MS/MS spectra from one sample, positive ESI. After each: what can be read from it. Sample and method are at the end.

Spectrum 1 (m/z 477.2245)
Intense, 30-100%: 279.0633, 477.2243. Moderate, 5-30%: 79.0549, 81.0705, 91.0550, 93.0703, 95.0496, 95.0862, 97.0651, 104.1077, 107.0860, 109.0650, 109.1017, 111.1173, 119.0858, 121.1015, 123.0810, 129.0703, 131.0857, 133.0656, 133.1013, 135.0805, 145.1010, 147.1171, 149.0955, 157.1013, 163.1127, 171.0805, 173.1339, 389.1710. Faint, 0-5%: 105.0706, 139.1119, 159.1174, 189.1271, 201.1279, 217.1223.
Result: Tentatively CC(C)C(=O)OCC(C)(C)C(OC(=O)c1ccccc1C(=O)OCc1ccccc1)C(C)C or a related isomer (C27H34O6, [M+Na]+). Class: Benzene and substituted derivatives. A better scan would help confirm this. Confidence 0.50. RT = 663 s.
Ranked candidates for C27H34O6 [M+Na]+: CC(C)C(=O)OCC(C)(C)C(OC(=O)c1ccccc1C(=O)OCc1ccccc1)C(C)C 0.50 | CCCC(=O)OCC(C)(C)C(OC(=O)c1ccccc1C(=O)OCc1ccccc1)C(C)C 0.07 | other 0.43
Peak formulas, by exact mass: m/z 79.0549 C6H7+ | m/z 81.0705 C6H9+ | m/z 91.0550 C7H7+ | m/z 93.0703 C7H9+ | m/z 95.0496 C6H7O+ | m/z 95.0862 C7H11+ | m/z 97.0651 C6H9O+ | m/z 105.0706 C8H9+ | m/z 107.0860 C8H11+ | m/z 109.0650 C7H9O+ | m/z 109.1017 C8H13+ | m/z 111.1173 C8H15+ | m/z 119.0858 C9H11+ | m/z 121.1015 C9H13+ | m/z 123.0810 C8H11O+ | m/z 129.0703 C10H9+ | m/z 131.0857 C10H11+ | m/z 133.0656 C9H9O+ | m/z 133.1013 C10H13+ | m/z 135.0805 C9H11O+ | m/z 139.1119 C9H15O+ | m/z 145.1010 C11H13+ | m/z 147.1171 C11H15+ | m/z 149.0955 C10H13O+ | m/z 157.1013 C12H13+ | m/z 159.1174 C12H15+ | m/z 163.1127 C11H15O+ | m/z 171.0805 C12H11O+ | m/z 189.1271 C13H17O+ | m/z 201.1279 C14H17O+ | m/z 217.1223 C14H17O2+ | m/z 279.0633 C15H12NaO4+ | m/z 477.2243 precursor

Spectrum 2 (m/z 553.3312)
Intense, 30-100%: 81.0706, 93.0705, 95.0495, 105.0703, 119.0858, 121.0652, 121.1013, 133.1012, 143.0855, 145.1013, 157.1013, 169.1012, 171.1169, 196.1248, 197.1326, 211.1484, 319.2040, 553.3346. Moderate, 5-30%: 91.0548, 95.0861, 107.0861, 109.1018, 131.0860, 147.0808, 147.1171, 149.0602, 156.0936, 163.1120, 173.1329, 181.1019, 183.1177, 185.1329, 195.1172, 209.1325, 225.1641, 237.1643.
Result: Ranked ion formulas (unconfirmed): C37H45O4+ (91% of fragment height). Assuming C37H45O4+: peaks explained: 237.1643 C18H21+, 225.1641 C17H21+, 211.1484 C16H19+, 209.1325 C16H17+, 197.1326 C15H17+, 195.1172 C15H15+, 185.1329 C14H17+, 183.1177 C14H15+, 181.1019 C14H13+, 173.1329 C13H17+, 171.1169 C13H15+, 169.1012 C13H13+, 163.1120 C11H15O+, 157.1013 C12H13+, 149.0602 C9H9O2+, 147.1171 C11H15+, 147.0808 C10H11O+, 145.1013 C11H13+, 143.0855 C11H11+, 133.1012 C10H13+, 131.0860 C10H11+, 121.1013 C9H13+, 121.0652 C8H9O+, 119.0858 C9H11+, 109.1018 C8H13+, 107.0861 C8H11+, 105.0703 C8H9+, 95.0861 C7H11+, 95.0495 C6H7O+, 93.0705 C7H9+, 91.0548 C7H7+, 81.0706 C6H9+. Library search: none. RT = 663 s

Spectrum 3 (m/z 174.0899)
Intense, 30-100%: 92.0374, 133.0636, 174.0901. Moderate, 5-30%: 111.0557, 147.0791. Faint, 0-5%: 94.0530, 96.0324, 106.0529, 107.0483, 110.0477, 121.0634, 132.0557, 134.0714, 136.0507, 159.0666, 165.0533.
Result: Losses from the precursor: HCN to 147.0791. Fragments with one fitting formula: 134.0714 C7H8N3+, 132.0557 C7H6N3+. Formula: undetermined. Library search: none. RT = 664 s

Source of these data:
Study organism: Lingulodinium
Mass spectrometer: Q Exactive
Material: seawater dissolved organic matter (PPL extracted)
Method: positive mode
Setting: coastal pier, red tide bloom
Data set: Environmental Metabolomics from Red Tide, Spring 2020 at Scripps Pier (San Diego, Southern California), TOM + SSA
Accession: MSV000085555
